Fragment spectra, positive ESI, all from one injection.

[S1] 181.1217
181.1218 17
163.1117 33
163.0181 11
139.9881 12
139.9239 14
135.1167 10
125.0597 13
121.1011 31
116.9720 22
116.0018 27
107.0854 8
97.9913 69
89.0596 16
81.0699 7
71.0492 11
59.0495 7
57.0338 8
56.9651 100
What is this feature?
The ion is C11H17O2+. Much of the strong signal is not assigned to this ion. Eluted at 209 s.

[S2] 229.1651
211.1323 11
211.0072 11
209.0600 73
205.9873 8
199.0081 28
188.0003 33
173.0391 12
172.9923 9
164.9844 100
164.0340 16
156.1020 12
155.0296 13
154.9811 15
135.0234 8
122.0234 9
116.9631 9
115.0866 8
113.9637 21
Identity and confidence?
Best ion formula, uncertain: C10H21N4O2+. This spectrum alone may not be enough to confirm it. Much of the strong signal is not assigned to this ion. Eluted at 194 s.

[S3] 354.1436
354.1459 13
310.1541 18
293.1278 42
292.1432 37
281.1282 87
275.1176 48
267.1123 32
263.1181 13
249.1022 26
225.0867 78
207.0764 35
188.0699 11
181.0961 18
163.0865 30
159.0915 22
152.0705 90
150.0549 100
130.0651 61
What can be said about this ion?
[M+H]+ of C19H19N3O4; best candidate, uncertain: Cc1ncc(CO)c(C2NC(C(=O)O)Cc3c2[nH]c2ccccc32)c1O. Eluted at 192 s.
Possible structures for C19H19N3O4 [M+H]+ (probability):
- Cc1ncc(CO)c(C2NC(C(=O)O)Cc3c2[nH]c2ccccc32)c1O 0.51
- not listed 0.49
Peak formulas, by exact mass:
- 354.1459 C19H20N3O4+ precursor
- 310.1541 C18H20N3O2+ (CO2 lost)
- 293.1278 C18H17N2O2+ (CH3NO2 lost)
- 281.1282 C17H17N2O2+ (C2H3NO2 lost)
- 275.1176 C18H15N2O+ (CH5NO3 lost)
- 267.1123 C16H15N2O2+ (C3H5NO2 lost)
- 263.1181 C17H15N2O+ (C2H5NO3 lost)
- 249.1022 C16H13N2O+ (C3H7NO3 lost)
- 225.0867 C10H13N2O4+ (C9H7N lost)
- 207.0764 C10H11N2O3+ (C9H9NO lost)
- 188.0699 C11H10NO2+ (C8H10N2O2 lost)
- 181.0961 C9H13N2O2+ (C10H7NO2 lost)
- 163.0865 C9H11N2O+ (C10H9NO3 lost)
- 159.0915 C10H11N2+ (C9H9NO4 lost)
- 152.0705 C8H10NO2+
- 150.0549 C8H8NO2+
- 130.0651 C9H8N+

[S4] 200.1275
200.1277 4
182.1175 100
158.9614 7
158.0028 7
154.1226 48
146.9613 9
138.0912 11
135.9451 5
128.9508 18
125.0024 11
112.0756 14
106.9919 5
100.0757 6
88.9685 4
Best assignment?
Likely formula C10H17NO3 ([M+H]+, ion C10H18NO3+). A better scan would help confirm this. Eluted at 203 s.
Possible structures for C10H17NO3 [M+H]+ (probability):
- 5-(2-oxopiperidin-1-yl)pentanoic acid, O=C(O)CCCCN1CCCCC1=O 0.39
- not listed 0.61
Peak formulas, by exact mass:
- 200.1277 C10H18NO3+ precursor
- 182.1175 C10H16NO2+ (H2O lost)
- 154.1226 C9H16NO+ (CH2O2 lost)
- 138.0912 C8H12NO+ (C2H6O2 lost)
- 112.0756 C6H10NO+ (C4H8O2 lost)
- 100.0757 C5H10NO+ (C5H8O2 lost)

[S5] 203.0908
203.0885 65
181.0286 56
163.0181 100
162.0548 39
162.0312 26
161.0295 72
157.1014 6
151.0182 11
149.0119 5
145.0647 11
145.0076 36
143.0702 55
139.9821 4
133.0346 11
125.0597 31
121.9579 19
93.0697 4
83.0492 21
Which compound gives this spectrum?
Mass differences fit C2H4O2 to 143.0702. Fragments with one fitting formula: 157.1014 C12H13+, 143.0702 C7H11O3+, 125.0597 C7H9O2+, 83.0492 C5H7O+. Eluted at 195 s.

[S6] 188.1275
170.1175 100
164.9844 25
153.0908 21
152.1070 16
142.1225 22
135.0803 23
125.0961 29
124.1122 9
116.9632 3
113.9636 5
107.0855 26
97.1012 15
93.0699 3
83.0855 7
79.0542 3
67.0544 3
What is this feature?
[M+H]+ of C9H17NO3; best candidate, uncertain: 9-amino-9-oxononanoic acid, NC(=O)CCCCCCCC(=O)O. Likely class: Fatty Acyls. Eluted at 198 s.
Possible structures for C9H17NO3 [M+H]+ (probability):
- 9-amino-9-oxononanoic acid, NC(=O)CCCCCCCC(=O)O 0.52
- 8-amino-7-oxononanoic acid, CC(N)C(=O)CCCCCC(=O)O 0.07
- 8-amino-2-methyl-8-oxooctanoic acid, CC(CCCCCC(N)=O)C(=O)O 0.05
- not listed 0.36
Peak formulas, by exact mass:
- 170.1175 C9H16NO2+ (H2O lost)
- 153.0908 C9H13O2+ (H2O + NH3 lost)
- 152.1070 C9H14NO+ (2 H2O lost)
- 142.1225 C8H16NO+ (CH2O2 lost)
- 135.0803 C9H11O+ (2 H2O + NH3 lost)
- 125.0961 C8H13O+ (CH5NO2 lost)
- 124.1122 C8H14N+ (CH2O2 + H2O lost)
- 107.0855 C8H11+ (CH7NO3 lost)
- 97.1012 C7H13+ (C2H5NO3 lost)
- 83.0855 C6H11+ (C3H7NO3 lost)

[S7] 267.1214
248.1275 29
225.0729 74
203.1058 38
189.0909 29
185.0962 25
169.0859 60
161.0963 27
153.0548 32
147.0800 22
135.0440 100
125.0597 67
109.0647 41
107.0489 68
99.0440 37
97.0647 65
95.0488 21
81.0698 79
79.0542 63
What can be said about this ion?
Mass differences fit CH2O2 + H2O to 203.1058. Fragments with one fitting formula: 153.0548 C8H9O3+, 125.0597 C7H9O2+, 109.0647 C7H9O+, 107.0489 C7H7O+, 99.0440 C5H7O2+, 97.0647 C6H9O+, 95.0488 C6H7O+, 81.0698 C6H9+, 79.0542 C6H7+. Eluted at 194 s.

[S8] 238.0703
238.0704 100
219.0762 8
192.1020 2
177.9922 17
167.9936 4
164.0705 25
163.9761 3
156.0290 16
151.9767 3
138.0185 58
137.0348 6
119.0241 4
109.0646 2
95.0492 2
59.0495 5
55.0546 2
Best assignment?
Likely formula C11H11NO5 ([M+H]+, ion C11H12NO5+). A better scan would help confirm this. Eluted at 201 s.
Peak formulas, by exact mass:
- 238.0704 C11H12NO5+ precursor
- 164.0705 C9H10NO2+ (C2H2O3 lost)
- 156.0290 C6H6NO4+ (C5H6O lost)
- 138.0185 C6H4NO3+ (C5H8O2 lost)
- 59.0495 C3H7O+ (C8H5NO4 lost)
- 55.0546 C4H7+ (C7H5NO5 lost)

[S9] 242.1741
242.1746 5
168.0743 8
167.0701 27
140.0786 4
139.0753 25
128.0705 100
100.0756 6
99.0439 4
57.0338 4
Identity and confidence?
Likely formula C13H23NO3 ([M+H]+, ion C13H24NO3+). Eluted at 211 s.
Peak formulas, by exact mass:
- 242.1746 C13H24NO3+ precursor
- 139.0753 C8H11O2+ (C5H13NO lost)
- 128.0705 C6H10NO2+ (C7H14O lost)
- 100.0756 C5H10NO+ (C8H14O2 lost)
- 57.0338 C3H5O+ (C10H19NO2 lost)

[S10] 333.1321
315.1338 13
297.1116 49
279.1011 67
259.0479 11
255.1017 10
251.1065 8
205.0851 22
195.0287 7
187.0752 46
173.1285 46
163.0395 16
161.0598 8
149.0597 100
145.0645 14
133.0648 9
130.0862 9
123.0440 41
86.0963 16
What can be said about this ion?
Mass differences fit 2 H2O to 297.1116, 3 H2O to 279.1011, C6H10O4 to 187.0752. Fragments with one fitting formula: 173.1285 C8H17N2O2+, 130.0862 C6H12NO2+, 123.0440 C7H7O2+, 86.0963 C5H12N+. Commonly read as 86.0963 (leucine or isoleucine immonium), though other structures fit. Eluted at 193 s.

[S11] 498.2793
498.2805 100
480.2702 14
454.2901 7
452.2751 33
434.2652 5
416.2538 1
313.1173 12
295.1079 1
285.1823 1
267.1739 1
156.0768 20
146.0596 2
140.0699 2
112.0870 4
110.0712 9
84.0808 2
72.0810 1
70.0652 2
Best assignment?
Best ion formula, uncertain: C24H40N3O8+. Likely class: Carboxylic acids and derivatives. Eluted at 189 s.
Peak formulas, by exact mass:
- 498.2805 C24H40N3O8+ precursor
- 480.2702 C24H38N3O7+ (H2O lost)
- 454.2901 C23H40N3O6+ (CO2 lost)
- 452.2751 C23H38N3O6+ (CH2O2 lost)
- 434.2652 C23H36N3O5+ (CH2O2 + H2O lost)
- 416.2538 C23H34N3O4+ (CH6O4 lost)
- 156.0768 C6H10N3O2+
- 146.0596 C9H8NO+
- 140.0699 C7H10NO2+
- 112.0870 C5H10N3+
- 110.0712 C5H8N3+
- 84.0808 C5H10N+
- 70.0652 C4H8N+

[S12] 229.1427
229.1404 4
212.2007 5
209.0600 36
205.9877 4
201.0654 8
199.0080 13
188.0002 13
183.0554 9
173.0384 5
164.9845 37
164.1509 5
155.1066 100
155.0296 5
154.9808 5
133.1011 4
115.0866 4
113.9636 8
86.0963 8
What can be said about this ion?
Best ion formula, uncertain: C12H21O4+. Another ion of the same compound would help confirm this. Eluted at 208 s.
Peak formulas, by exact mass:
- 155.1066 C9H15O2+ (C3H6O2 lost)
- 133.1011 C10H13+ (C2H8O4 lost)

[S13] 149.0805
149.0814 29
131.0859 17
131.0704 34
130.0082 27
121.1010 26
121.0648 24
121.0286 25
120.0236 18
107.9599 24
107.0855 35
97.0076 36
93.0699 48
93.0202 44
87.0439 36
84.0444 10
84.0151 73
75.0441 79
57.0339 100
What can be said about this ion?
The ion is C6H13O4+. Eluted at 207 s.

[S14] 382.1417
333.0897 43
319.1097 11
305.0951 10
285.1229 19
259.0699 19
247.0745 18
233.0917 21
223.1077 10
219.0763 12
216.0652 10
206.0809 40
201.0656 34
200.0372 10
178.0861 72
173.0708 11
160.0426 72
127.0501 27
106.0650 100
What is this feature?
Likely formula C17H23N3O5S ([M+H]+, ion C17H24N3O5S+). Likely class: Carboxylic acids and derivatives. Eluted at 198 s.
Possible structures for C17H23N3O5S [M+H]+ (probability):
- COC(=O)C(NC(=O)C(N)c1ccccc1)C1NC(C(=O)O)C(C)(C)S1 (in silico) 0.14
- not listed 0.86
Peak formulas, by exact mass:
- 333.0897 C16H17N2O4S+ (CH7NO lost)
- 305.0951 C15H17N2O3S+ (C2H7NO2 lost)
- 285.1229 C16H17N2O3+ (CH7NO2S lost)
- 247.0745 C9H15N2O4S+ (C8H9NO lost)
- 233.0917 C12H13N2O3+ (C5H11NO2S lost)
- 223.1077 C11H15N2O3+ (C6H9NO2S lost)
- 219.0763 C11H11N2O3+ (C6H13NO2S lost)
- 206.0809 C11H12NO3+ (C6H12N2O2S lost)
- 201.0656 C11H9N2O2+ (C6H15NO3S lost)
- 200.0372 C8H10NO3S+ (C9H14N2O2 lost)
- 178.0861 C10H12NO2+
- 173.0708 C10H9N2O+
- 160.0426 C6H10NO2S+
- 127.0501 C5H7N2O2+
- 106.0650 C7H8N+

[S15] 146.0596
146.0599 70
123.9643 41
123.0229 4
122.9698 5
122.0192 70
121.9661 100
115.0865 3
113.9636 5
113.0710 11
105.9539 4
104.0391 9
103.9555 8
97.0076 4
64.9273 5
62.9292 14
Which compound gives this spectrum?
Best ion formula, uncertain: C9H8NO+. May be an in-source fragment. Much of the strong signal is not assigned to this ion. Eluted at 197 s.

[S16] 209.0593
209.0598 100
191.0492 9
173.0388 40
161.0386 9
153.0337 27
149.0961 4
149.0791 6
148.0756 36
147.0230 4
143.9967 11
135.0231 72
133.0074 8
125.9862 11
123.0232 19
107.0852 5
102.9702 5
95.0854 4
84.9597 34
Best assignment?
Mass differences fit H2O to 191.0492, 2 H2O to 173.0388. Fragments with one fitting formula: 95.0854 C7H11+. Eluted at 211 s.

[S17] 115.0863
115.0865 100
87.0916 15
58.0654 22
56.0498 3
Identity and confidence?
[M+H]+ of C5H10N2O; best candidate, uncertain: 1,3-Dimethyl-2-imidazolidinone, CN1CCN(C)C1=O. Eluted at 205 s.
Possible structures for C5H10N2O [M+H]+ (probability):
- 1,3-Dimethyl-2-imidazolidinone, CN1CCN(C)C1=O 0.68
- 1-methylpiperazin-2-one, CN1CCNCC1=O 0.07
- not listed 0.25
Peak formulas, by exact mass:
- 115.0865 C5H11N2O+ precursor
- 87.0916 C4H11N2+ (CO lost)
- 58.0654 C3H8N+ (C2H3NO lost)
- 56.0498 C3H6N+ (C2H5NO lost)

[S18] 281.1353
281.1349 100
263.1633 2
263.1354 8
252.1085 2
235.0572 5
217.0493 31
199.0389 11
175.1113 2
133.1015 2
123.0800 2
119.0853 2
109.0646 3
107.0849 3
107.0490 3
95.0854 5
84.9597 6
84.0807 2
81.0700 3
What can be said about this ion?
Fragments with one fitting formula: 119.0853 C9H11+, 109.0646 C7H9O+, 107.0849 C8H11+, 95.0854 C7H11+, 84.0807 C5H10N+, 81.0700 C6H9+. Eluted at 206 s.

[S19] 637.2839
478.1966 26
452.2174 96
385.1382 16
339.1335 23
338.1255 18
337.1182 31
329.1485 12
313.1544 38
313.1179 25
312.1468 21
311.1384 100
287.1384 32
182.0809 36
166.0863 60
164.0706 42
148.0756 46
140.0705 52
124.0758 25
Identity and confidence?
Best ion formula, uncertain: C33H41N4O9+. A better scan would help confirm this. Eluted at 210 s.
Peak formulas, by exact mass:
- 478.1966 C26H28N3O6+ (C7H13NO3 lost)
- 452.2174 C25H30N3O5+ (C8H11NO4 lost)
- 385.1382 C20H21N2O6+
- 339.1335 C19H19N2O4+
- 338.1255 C19H18N2O4+•
- 337.1182 C19H17N2O4+
- 329.1485 C18H21N2O4+
- 313.1544 C18H21N2O3+
- 313.1179 C17H17N2O4+
- 312.1468 C18H20N2O3+•
- 311.1384 C18H19N2O3+
- 287.1384 C16H19N2O3+
- 182.0809 C9H12NO3+
- 166.0863 C9H12NO2+
- 164.0706 C9H10NO2+
- 148.0756 C9H10NO+
- 140.0705 C7H10NO2+
- 124.0758 C7H10NO+

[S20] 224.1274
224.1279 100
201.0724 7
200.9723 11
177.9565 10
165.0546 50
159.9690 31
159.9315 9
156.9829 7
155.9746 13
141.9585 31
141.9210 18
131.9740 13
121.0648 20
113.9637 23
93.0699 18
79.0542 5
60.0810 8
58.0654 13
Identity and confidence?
The ion is C12H18NO3+. A better scan would help confirm this. Eluted at 204 s.

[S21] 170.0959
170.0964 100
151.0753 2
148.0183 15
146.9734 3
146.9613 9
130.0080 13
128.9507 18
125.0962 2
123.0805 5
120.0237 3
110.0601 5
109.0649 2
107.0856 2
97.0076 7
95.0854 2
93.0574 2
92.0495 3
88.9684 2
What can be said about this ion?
Best ion formula, uncertain: C12H12N+. A better scan would help confirm this. Eluted at 203 s.

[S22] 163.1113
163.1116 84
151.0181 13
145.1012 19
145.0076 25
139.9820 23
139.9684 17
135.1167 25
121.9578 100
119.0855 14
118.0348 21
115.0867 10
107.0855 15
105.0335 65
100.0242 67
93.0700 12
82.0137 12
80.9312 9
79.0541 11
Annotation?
The ion is C11H15O+. May be an in-source fragment. Eluted at 199 s.

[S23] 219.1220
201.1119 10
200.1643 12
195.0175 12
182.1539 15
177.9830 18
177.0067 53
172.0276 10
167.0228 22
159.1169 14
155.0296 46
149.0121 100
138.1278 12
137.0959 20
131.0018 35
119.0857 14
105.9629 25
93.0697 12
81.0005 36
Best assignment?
Best ion formula, uncertain: C10H19O5+. Much of the strong signal is not assigned to this ion. Eluted at 190 s.

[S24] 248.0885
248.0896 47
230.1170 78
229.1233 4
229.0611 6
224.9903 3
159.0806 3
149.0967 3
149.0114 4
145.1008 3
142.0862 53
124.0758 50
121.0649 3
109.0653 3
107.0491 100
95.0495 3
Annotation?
Best ion formula, uncertain: C11H15NNaO4+. A better scan would help confirm this. Eluted at 202 s.
Possible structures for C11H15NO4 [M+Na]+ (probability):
- 3-hydroxy-2-[(4-methoxyphenyl)methylamino]propanoic acid, COc1ccc(CNC(CO)C(=O)O)cc1 0.13
- COC(=O)C(C)(N)Cc1ccc(O)c(O)c1 0.04
- not listed 0.83
Peak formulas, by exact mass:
- 248.0896 C11H15NNaO4+ precursor
- 142.0862 C7H12NO2+ (C4H3NaO2 lost)
- 124.0758 C7H10NO+ (C4H5NaO3 lost)
- 107.0491 C7H7O+ (C4H8NNaO3 lost)

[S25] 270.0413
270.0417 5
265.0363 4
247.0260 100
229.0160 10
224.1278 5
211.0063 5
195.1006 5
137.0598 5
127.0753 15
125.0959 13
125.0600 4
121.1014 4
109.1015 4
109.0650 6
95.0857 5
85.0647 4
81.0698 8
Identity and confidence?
Fragments with one fitting formula: 137.0598 C8H9O2+, 127.0753 C7H11O2+, 109.0650 C7H9O+, 95.0857 C7H11+, 81.0698 C6H9+. Eluted at 209 s.

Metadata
Source: Equus quagga boehmi
MS platform: Q Exactive
Preparation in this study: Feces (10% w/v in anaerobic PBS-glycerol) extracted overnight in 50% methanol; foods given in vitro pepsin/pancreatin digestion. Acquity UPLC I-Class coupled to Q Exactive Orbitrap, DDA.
Method: LC-MS/MS, Q Exactive, DDA
Extract: 50% methanol
Material: feces
Title: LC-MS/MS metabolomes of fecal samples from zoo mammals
